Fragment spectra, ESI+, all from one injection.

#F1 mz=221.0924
130.065 59 C9H8N+ (C2H5NO3 lost)
132.045 17 C8H6NO+ (C3H7NO2 lost)
157.076 20 C10H9N2+ (CH2O2 + H2O lost)
158.060 100 C10H8NO+ (CH5NO2 lost)
175.087 74 C10H11N2O+ (CH2O2 lost)
176.071 60 C10H10NO2+ (CH3NO lost)
203.082 7 C11H11N2O2+ (H2O lost)
204.066 62 C11H10NO3+ (NH3 lost)
221.093 17 precursor
What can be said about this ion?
[M+H]+ of C11H12N2O3; best candidate, uncertain: Oxindolylalanine, NC(CC1C(=O)Nc2ccccc21)C(=O)O. Elutes at 152 s.
Possible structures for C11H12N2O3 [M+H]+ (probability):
- Oxindolylalanine, NC(CC1C(=O)Nc2ccccc21)C(=O)O 0.60
- 2-amino-3-(5-hydroxy-1H-indol-4-yl)propanoic acid, NC(Cc1c(O)ccc2[nH]ccc12)C(=O)O 0.04
- 3-(4-oxo-2,3-dihydro-1H-quinazolin-2-yl)propanoic acid, O=C(O)CCC1NC(=O)c2ccccc2N1 0.03
- not listed 0.33

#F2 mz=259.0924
70.065 13 C4H8N+
72.081 7 C4H10N+
74.024 31 C2H4NO2+
84.045 81 C4H6NO+
84.081 34 C5H10N+
85.084 10
86.097 10 C5H12N+
100.022 62
102.055 7 C4H8NO2+
114.055 6 C5H8NO2+
127.039 7 C6H7O3+
129.102 20 C6H13N2O+
130.050 80 C5H8NO3+
130.087 27 C6H12NO2+
130.106 22
142.123 7
146.027 100
150.055 6 C8H8NO2+
150.092 5 C9H12NO+
169.061 6 C7H9N2O3+ (C3H6O3 lost)
196.097 15
213.070 28
Which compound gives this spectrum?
The ion is C10H15N2O6+. This scan alone may not settle the call. Elutes at 162 s.

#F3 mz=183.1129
72.081 32 C4H10N+ (piece *CCCCN)
95.013 68 C5H3O2+ (piece *C(=O)c1ccco1)
112.039 5 C5H6NO2+ (piece *NC(=O)c1ccco1)
124.039 48 C6H6NO2+ (piece *CNC(=O)c1ccco1)
166.087 100 C9H12NO2+ (NH3 lost)
183.113 15 precursor
Annotation?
Likely N-(4-aminobutyl)furan-2-carboxamide, NCCCCNC(=O)c1ccco1 (C9H14N2O2, [M+H]+). Likely class: Furans. Elutes at 137 s.
Possible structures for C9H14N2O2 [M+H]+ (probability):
- N-(4-aminobutyl)furan-2-carboxamide, NCCCCNC(=O)c1ccco1 0.75
- not listed 0.25

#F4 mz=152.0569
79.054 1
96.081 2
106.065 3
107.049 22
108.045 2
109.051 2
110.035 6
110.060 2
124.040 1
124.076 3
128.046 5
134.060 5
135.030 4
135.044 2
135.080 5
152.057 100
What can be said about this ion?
The ion is C5H6N5O+. Elutes at 166 s.

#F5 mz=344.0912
70.066 3 C4H8N+
107.049 3 C7H7O+
119.049 3 C8H7O+
123.044 5 C7H7O2+
136.076 6 C8H10NO+
147.044 3 C9H7O2+
148.076 6 C9H10NO+
153.066 7 C7H9N2O2+
165.054 5 C9H9O3+
165.066 5 C8H9N2O2+
182.082 4 C9H12NO3+
197.038 17 C8H9N2O2S+
225.070 13 C10H13N2O2S+
241.064 8 C10H13N2O3S+
269.059 16 C11H13N2O4S+ (C2H5NO2 lost)
280.075 9 C12H14N3O3S+ (CH2O2 + H2O lost)
280.118 7
298.085 3 C12H16N3O4S+ (CH2O2 lost)
308.112 9
326.081 29 C13H16N3O5S+ (H2O lost)
326.124 15
344.092 100 precursor
Which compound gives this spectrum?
Likely formula C13H17N3O6S ([M+H]+, ion C13H18N3O6S+). Elutes at 146 s.

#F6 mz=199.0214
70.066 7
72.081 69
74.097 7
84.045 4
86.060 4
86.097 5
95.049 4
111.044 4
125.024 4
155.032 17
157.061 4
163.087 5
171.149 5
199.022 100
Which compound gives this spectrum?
Neutral losses: CO2 to 155.032. Formula: undetermined. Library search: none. Elutes at 156 s.

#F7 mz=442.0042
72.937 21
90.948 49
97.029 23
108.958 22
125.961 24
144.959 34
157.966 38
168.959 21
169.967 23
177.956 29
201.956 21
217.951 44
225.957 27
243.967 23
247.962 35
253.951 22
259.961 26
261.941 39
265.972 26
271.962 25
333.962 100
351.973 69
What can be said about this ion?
Likely inorganic or metal-containing ion. Elutes at 147 s.

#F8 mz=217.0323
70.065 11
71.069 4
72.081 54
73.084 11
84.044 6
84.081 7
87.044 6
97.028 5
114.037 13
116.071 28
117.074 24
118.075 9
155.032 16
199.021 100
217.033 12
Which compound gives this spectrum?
Neutral losses: H2O to 199.021. By mass alone: 87.044 C4H7O2+. Formula: undetermined. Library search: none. Elutes at 168 s.

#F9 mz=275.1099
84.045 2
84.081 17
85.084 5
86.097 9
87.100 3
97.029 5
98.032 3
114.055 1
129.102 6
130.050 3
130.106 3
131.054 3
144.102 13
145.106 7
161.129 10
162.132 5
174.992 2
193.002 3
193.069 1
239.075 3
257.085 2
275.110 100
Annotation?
By mass alone: 144.102 C7H14NO2+, 130.050 C5H8NO3+, 129.102 C6H13N2O+, 114.055 C5H8NO2+, 97.029 C5H5O2+, 86.097 C5H12N+, 84.081 C5H10N+, 84.045 C4H6NO+. Commonly read as 86.097 (leucine or isoleucine immonium), 84.081 (lysine or pipecolate immonium), though other structures fit. Formula: undetermined. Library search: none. Elutes at 151 s.

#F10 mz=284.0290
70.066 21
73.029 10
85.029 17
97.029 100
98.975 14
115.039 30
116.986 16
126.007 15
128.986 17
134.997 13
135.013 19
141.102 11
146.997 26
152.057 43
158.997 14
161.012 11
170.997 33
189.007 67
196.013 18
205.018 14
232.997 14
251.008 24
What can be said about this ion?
By mass alone: 97.029 C5H5O2+, 73.029 C3H5O2+, 70.066 C4H8N+. Commonly read as 70.066 (proline immonium), though other structures fit. Formula: undetermined. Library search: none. Elutes at 148 s.

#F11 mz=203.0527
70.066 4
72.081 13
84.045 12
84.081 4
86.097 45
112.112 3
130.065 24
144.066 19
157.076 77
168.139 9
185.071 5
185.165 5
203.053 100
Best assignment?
By mass alone: 157.076 C10H9N2+, 130.065 C9H8N+, 84.045 C4H6NO+. Commonly read as 130.065 (indole methylene), 84.045 (glutamate or glutamine fragment), though other structures fit. Formula: undetermined. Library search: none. Elutes at 141 s.

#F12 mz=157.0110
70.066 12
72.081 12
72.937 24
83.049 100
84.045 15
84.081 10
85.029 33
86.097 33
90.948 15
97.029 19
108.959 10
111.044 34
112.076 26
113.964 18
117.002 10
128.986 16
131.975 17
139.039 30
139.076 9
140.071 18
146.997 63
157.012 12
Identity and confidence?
By mass alone: 85.029 C4H5O2+. Formula: undetermined. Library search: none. Elutes at 139 s.

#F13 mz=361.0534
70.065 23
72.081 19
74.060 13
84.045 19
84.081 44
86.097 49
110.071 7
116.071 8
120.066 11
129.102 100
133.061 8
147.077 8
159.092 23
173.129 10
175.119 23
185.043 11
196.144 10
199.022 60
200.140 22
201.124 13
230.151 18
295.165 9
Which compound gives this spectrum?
By mass alone: 159.092 C10H11N2+, 147.077 C5H11N2O3+, 129.102 C6H13N2O+, 120.066 C4H10NO3+, 116.071 C5H10NO2+, 110.071 C5H8N3+, 86.097 C5H12N+, 84.081 C5H10N+, 84.045 C4H6NO+, 74.060 C3H8NO+, 72.081 C4H10N+, 70.065 C4H8N+. Commonly read as 159.092 (tryptophan immonium), 86.097 (leucine or isoleucine immonium), 84.081 (lysine or pipecolate immonium), though other structures fit. Candidate ion formulas, none certain: C9H15N4NaO8P+ (score 0.12, explains 76%). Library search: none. Elutes at 163 s.

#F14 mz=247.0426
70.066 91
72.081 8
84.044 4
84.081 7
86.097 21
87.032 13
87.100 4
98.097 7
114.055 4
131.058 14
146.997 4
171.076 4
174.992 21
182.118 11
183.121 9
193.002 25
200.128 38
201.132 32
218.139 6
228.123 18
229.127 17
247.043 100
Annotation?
Best ion formula, uncertain: C8H8N4NaO4+. Another ion of the same compound would help confirm this. Elutes at 142 s.

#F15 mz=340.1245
71.013 54 C3H3O2+
83.049 52 C5H7O+
85.029 79 C4H5O2+
95.049 9 C6H7O+
97.065 12 C6H9O+
99.044 7 C5H7O2+
110.071 16
111.044 31 C6H7O2+
113.023 10 C5H5O3+
113.060 7 C6H9O2+
117.018 19 C4H5O4+
125.060 7 C7H9O2+
127.039 8 C6H7O3+
129.055 7 C6H9O3+
143.070 14 C7H11O3+
157.050 55 C7H9O4+
160.076 5 C10H10NO+
161.080 7
171.065 100 C8H11O4+
175.060 21 C7H11O5+
189.076 17 C8H13O5+
209.103 6
Which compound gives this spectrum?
Likely formula C12H18O10 ([M+NH4]+, ion C12H22NO10+). Elutes at 157 s.
Possible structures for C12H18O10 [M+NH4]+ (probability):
- Lepidimoic acid, CC1OC(O)C(OC2OC(C(=O)O)=CC(O)C2O)C(O)C1O 0.17
- CC(O)C(O)C(O)C(C=O)OC1OC(C(=O)O)=CC(O)C1O 0.03
- not listed 0.80

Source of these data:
Organism: Solanum lycopersicum
Instrument: Q Exactive
Preparation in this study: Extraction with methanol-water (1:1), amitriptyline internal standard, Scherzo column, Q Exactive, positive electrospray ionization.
Material: Mesocarp
Method: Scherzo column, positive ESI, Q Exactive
Extract: methanol-water (1:1)
Study: Tomato Endophyte Positive Mode
